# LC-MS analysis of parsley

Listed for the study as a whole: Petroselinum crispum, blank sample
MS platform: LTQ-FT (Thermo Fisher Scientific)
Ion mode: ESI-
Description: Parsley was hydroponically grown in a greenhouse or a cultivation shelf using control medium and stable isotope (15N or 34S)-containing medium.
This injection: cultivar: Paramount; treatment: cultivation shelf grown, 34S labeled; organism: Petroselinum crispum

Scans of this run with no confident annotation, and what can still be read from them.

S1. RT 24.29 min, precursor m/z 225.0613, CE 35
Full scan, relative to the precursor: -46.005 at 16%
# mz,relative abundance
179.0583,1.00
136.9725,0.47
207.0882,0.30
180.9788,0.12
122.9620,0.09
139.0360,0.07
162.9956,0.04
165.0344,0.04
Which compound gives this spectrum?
Best ion formula, uncertain: C7H13O8-.

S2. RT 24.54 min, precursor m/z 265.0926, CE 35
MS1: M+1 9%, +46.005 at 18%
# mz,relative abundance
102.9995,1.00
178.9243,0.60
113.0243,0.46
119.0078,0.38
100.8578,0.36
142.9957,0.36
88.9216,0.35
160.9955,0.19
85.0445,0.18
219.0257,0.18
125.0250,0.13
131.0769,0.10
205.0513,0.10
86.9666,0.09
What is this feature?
Best ion formula, uncertain: C10H17O8-. Some main peaks are unassigned, so the spectrum may be mixed.

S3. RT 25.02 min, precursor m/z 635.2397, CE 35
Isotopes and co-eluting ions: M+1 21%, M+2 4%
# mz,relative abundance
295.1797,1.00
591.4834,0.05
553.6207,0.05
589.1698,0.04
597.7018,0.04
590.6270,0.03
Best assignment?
Formula candidates: C37H35N2O8-, score 0.22. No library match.

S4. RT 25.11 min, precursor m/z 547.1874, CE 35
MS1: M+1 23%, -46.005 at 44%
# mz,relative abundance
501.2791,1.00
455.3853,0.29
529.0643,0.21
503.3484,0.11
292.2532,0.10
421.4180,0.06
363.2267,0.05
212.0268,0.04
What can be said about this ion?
Best ion formula, uncertain: C20H35O17-. Some main peaks are unassigned, so the spectrum may be mixed.

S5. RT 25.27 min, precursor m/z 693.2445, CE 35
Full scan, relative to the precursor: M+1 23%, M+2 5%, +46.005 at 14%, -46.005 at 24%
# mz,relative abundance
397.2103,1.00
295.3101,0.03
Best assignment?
Formula candidates: C39H37N2O10-, score 0.32. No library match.

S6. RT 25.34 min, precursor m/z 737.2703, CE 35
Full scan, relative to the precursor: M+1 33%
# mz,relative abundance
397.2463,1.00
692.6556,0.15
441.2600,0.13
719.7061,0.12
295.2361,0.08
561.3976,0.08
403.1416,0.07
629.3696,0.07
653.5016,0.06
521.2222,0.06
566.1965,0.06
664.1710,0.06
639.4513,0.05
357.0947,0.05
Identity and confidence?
Formula candidates: C41H41N2O11-, score 0.21. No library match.

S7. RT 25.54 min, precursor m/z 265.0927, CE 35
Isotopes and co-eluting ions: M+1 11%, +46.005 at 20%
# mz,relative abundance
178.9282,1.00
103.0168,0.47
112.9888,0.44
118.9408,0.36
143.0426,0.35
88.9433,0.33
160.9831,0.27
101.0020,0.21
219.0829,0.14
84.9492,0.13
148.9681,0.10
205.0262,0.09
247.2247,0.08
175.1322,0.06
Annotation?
Best ion formula, uncertain: C10H17O8-. Some main peaks are unassigned, so the spectrum may be mixed.

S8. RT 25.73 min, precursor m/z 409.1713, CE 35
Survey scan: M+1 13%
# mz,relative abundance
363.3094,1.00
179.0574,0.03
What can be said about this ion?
Best ion formula, uncertain: C17H29O11-. Some main peaks are unassigned, so the spectrum may be mixed.

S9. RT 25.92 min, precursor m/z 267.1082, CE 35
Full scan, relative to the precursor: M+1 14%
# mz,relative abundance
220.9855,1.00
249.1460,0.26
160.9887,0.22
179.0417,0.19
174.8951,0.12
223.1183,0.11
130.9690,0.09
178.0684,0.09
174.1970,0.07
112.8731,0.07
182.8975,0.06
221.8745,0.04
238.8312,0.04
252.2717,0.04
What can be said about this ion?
Mass differences fit CO2 to 223.1183. No confident formula. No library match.

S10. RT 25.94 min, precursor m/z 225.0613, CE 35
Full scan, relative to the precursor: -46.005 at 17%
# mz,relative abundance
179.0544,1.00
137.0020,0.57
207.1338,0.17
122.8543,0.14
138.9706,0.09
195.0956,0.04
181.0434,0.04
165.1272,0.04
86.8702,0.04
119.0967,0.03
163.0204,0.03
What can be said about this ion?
Best ion formula, uncertain: C7H13O8-.

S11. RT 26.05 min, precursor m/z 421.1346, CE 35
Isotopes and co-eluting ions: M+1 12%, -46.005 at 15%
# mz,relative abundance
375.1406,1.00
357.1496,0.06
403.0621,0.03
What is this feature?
Composition C17H25O12-; not identified further. A better scan would help confirm this. Some main peaks are unassigned, so the spectrum may be mixed.

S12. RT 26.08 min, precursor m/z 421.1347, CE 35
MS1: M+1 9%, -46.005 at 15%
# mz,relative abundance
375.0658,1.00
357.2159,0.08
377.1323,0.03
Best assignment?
Composition C17H25O12-; not identified further. A better scan would help confirm this. Some main peaks are unassigned, so the spectrum may be mixed.

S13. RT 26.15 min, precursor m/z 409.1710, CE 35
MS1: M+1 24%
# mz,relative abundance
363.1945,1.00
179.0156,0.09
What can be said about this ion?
Composition C17H29O11-; not identified further. A better scan would help confirm this. Some main peaks are unassigned, so the spectrum may be mixed.

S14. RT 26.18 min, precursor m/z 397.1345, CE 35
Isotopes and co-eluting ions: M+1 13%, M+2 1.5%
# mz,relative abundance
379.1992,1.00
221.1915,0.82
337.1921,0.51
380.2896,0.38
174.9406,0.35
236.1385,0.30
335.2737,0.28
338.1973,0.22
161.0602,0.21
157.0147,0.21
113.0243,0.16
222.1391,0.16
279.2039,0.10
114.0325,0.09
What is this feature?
No confident formula. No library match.

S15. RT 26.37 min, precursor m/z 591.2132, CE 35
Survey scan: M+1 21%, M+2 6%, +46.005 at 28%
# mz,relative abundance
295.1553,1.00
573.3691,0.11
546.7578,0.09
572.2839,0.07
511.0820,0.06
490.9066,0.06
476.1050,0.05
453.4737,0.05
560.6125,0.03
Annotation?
Formula candidates: C35H31N2O7-, score 0.27; C27H35N4O9S-, score 0.12. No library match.

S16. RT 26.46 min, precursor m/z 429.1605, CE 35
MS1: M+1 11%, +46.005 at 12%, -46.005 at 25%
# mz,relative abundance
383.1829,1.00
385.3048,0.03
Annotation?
Formula candidates: C22H26FN4S2-, score 0.10. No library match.

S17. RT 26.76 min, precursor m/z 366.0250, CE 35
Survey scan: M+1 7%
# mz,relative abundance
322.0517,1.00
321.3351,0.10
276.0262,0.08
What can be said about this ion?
Formula candidates: C10H12N3O10S-, score 0.31. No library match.

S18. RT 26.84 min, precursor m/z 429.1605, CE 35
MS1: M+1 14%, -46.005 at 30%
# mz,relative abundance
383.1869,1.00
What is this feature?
Formula candidates: C24H24F3N2S-, score 0.42. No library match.

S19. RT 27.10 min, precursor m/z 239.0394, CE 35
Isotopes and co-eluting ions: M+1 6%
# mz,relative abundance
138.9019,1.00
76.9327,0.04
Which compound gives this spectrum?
Likely inorganic or metal-containing ion.

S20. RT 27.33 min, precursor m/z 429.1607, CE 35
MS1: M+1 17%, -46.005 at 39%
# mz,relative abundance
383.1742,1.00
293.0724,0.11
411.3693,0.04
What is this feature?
Formula candidates: C21H25N4O4S-, score 0.22. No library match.

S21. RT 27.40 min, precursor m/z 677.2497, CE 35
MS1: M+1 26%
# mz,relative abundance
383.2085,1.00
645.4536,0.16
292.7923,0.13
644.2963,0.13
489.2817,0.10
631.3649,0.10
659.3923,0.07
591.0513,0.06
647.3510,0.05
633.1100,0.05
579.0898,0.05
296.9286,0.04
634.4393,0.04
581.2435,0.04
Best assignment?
Formula candidates: C39H37N2O9-, score 0.09. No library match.

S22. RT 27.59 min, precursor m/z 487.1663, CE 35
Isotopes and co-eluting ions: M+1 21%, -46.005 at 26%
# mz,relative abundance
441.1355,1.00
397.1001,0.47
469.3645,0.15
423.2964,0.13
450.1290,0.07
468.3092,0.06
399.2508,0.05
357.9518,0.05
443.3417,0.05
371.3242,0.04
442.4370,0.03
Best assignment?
Formula candidates: C31H23N2O4-, score 0.34. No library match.

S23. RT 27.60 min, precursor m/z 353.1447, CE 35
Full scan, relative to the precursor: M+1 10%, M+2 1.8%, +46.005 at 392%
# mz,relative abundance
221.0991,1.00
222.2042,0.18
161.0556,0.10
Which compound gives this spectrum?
Best ion formula, uncertain: C14H25O10-. Some main peaks are unassigned, so the spectrum may be mixed.

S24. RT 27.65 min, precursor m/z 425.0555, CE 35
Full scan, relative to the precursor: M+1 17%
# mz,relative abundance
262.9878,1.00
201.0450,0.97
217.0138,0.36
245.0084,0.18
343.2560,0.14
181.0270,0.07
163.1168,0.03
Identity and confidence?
Formula candidates: C18H19O8P2-, score 0.89. The first would be C18H20O8P2 as [M-H]-. If C18H19O8P2-: assigned ions: 262.9878 C8H9O6P2-, 181.0270 C5H10O5P-. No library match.

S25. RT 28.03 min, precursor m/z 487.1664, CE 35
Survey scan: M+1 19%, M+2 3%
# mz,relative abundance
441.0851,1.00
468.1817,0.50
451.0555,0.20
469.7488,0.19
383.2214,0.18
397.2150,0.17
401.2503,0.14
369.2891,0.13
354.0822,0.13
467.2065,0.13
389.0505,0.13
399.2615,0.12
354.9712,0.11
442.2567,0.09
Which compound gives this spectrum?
Best ion formula, uncertain: C18H31O15-. Some main peaks are unassigned, so the spectrum may be mixed.

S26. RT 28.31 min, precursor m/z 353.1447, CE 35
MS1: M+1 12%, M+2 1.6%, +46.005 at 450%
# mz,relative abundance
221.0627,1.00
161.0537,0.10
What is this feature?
Best ion formula, uncertain: C14H25O10-. A better scan would help confirm this. Some main peaks are unassigned, so the spectrum may be mixed.

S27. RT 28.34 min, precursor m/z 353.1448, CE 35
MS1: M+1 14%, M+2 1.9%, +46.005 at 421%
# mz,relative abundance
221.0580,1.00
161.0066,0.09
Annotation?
Best ion formula, uncertain: C14H25O10-. A better scan would help confirm this. Some main peaks are unassigned, so the spectrum may be mixed.

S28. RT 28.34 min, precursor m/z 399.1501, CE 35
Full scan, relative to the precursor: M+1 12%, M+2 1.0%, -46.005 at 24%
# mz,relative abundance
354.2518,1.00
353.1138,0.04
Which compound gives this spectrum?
Best ion formula, uncertain: C15H27O12-. Another ion of the same compound would help confirm this. Some main peaks are unassigned, so the spectrum may be mixed.

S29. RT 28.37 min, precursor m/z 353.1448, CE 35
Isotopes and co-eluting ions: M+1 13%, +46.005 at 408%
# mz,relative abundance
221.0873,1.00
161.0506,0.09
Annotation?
Best ion formula, uncertain: C14H25O10-. A better scan would help confirm this.
